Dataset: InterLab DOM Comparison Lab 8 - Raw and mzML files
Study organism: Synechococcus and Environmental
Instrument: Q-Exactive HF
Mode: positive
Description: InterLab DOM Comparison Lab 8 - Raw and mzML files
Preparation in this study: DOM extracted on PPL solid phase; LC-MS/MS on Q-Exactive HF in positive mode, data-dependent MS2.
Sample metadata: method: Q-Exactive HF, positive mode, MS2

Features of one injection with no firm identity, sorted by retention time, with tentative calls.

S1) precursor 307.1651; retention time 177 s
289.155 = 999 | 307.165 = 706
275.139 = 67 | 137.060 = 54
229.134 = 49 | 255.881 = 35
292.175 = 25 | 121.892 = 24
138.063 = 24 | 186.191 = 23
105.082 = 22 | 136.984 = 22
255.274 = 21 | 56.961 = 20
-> Tentative composition C16H23N2O4+. This ion alone may not settle the call. Confidence 0.83.
Annotated peaks: 137.060 C8H9O2+ loss of C8H14N2O2; 229.134 C14H17N2O+ loss of C2H6O3; 275.139 C15H19N2O3+ loss of CH4O; 289.155 C16H21N2O3+ loss of H2O; 307.165 precursor

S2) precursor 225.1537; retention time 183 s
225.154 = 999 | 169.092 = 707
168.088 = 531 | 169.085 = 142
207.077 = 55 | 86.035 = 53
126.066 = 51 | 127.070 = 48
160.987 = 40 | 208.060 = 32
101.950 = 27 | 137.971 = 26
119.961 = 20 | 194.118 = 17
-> Composition C10H18N5O+; not identified further. What was isolated is the M+1 isotope of that ion.

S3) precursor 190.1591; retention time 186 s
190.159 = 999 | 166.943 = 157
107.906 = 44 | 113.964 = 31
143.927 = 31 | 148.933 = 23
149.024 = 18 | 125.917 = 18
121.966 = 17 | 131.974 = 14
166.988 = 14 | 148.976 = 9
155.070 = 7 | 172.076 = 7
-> Tentative composition C13H20N+. May be an in-source fragment.

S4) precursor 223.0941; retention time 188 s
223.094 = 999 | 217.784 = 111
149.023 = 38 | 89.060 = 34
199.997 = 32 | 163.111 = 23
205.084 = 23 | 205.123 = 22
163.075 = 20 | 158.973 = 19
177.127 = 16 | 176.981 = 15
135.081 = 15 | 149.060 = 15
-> Composition C10H16NaO4+; not identified further. This ion alone may not settle the call.

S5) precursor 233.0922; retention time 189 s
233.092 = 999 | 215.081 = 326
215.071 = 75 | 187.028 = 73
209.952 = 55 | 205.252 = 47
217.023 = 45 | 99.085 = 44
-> Tentatively nalidixic acid, CCn1cc(C(=O)O)c(=O)c2ccc(C)nc21 (C12H12N2O3, [M+H]+).

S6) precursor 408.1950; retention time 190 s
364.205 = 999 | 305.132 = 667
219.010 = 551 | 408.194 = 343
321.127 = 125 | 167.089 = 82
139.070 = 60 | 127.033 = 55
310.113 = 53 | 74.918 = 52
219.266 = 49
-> Tentative composition C20H30N3O4S+. Confidence 0.85.
Annotated peaks: 127.033 C5H7N2S+; 167.089 C10H15S+; 219.010 C9H5N3O2S+•; 305.132 C16H21N2O2S+ loss of C4H9NO2; 321.127 C16H21N2O3S+ loss of C4H9NO; 364.205 C19H30N3O2S+ loss of CO2; 408.194 precursor

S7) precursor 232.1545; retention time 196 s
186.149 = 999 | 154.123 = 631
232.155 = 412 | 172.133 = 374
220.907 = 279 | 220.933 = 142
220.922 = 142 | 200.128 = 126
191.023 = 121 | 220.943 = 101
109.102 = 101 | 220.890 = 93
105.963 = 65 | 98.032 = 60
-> Neutral losses: CH4O to 200.128, CH2O2 to 186.149, C2H4O2 to 172.133. Formula candidates: C11H22NO4+ 0.88. The first would be C11H21NO4 as [M+H]+. If C11H22NO4+: assigned ions: 200.128 C10H18NO3+, 186.149 C10H20NO2+, 172.133 C9H18NO2+, 154.123 C9H16NO+, 109.102 C8H13+. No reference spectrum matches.

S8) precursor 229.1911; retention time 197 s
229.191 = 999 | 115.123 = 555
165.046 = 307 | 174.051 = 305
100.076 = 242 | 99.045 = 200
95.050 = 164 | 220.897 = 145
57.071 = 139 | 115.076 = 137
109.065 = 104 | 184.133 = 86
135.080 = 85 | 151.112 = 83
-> Ion C12H25N2O2+, likely [M+H]+ of C12H24N2O2; structure open. This scan alone may not settle the call. Confidence 0.79.
Annotated peaks: 57.071 C4H9+ loss of C8H16N2O2; 95.050 C6H7O+ loss of C6H18N2O; 99.045 C5H7O2+ loss of C7H18N2; 100.076 C5H10NO+ loss of C7H15NO; 109.065 C7H9O+ loss of C5H16N2O; 115.076 C6H11O2+ loss of C6H14N2; 115.123 C6H15N2+ loss of C6H10O2; 151.112 C10H15O+ loss of C2H10N2O; 184.133 C10H18NO2+ loss of C2H7N; 229.191 precursor

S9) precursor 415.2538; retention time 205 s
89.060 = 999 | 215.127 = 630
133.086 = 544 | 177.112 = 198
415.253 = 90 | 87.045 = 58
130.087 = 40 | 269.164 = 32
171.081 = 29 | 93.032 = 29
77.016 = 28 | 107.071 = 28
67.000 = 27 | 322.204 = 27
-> [M+H]+ of C18H38O10; a weak lead is Nonaethylene glycol, OCCOCCOCCOCCOCCOCCOCCOCCOCCO or something close to it. This ion alone may not settle the call. Confidence 0.52.
Annotated peaks: 87.045 C4H7O2+; 89.060 C4H9O2+; 133.086 C6H13O3+; 177.112 C8H17O4+; 415.253 precursor

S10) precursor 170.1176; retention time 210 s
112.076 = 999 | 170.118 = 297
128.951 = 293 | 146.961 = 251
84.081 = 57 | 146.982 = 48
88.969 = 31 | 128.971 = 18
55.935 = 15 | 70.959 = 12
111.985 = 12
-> Ion C9H16NO2+, likely [M+H]+ of C9H15NO2; structure open. Confidence 0.76.
Annotated peaks: 84.081 C5H10N+ loss of C4H6O2; 112.076 C6H10NO+ loss of C3H6O; 170.118 precursor

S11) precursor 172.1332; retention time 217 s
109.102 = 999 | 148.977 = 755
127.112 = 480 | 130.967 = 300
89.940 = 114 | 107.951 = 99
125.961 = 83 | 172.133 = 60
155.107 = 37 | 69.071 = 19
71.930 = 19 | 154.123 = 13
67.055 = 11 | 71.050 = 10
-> Ion C9H18NO2+, likely [M+NH4]+ of C9H14O2; structure open. Confidence 0.87.
Annotated peaks: 109.102 C8H13+ loss of CH5NO2; 127.112 C8H15O+ loss of CH3NO; 172.133 precursor

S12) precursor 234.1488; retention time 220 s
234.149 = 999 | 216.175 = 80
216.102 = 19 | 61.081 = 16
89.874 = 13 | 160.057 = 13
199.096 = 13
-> Tentative composition C14H20NO2+.

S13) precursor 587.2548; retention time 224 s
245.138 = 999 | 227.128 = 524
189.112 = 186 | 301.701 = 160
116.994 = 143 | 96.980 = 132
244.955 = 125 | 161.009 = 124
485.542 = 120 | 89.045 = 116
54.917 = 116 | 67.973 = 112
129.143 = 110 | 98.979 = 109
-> Tentative composition C24H43O16+. Confidence 0.61.
Annotated peaks: 161.009 C5H5O6+; 189.112 C9H17O4+; 227.128 C12H19O4+; 245.138 C12H21O5+
Chance of each structure for C24H42O16 [M+H]+: CC1(C)OC(COC2OC(CO)C(O)C(O)C2O)C(C2OC(C)(C)OC2COC2OC(CO)C(O)C(O)C2O)O1: 16%; none of these: 84%

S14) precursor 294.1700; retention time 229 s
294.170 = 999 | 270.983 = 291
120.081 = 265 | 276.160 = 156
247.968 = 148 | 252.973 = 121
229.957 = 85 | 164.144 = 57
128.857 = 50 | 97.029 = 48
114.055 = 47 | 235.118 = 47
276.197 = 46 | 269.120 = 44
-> Neutral losses: H2O to 276.160. No confident formula. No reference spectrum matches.

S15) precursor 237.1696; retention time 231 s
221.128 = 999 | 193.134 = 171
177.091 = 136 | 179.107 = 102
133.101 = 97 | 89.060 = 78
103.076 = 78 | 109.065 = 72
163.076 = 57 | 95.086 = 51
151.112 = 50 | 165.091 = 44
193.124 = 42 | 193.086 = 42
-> Composition C11H25O5+; not identified further. This scan alone may not settle the call. Some main peaks are unassigned, so the spectrum may be mixed.
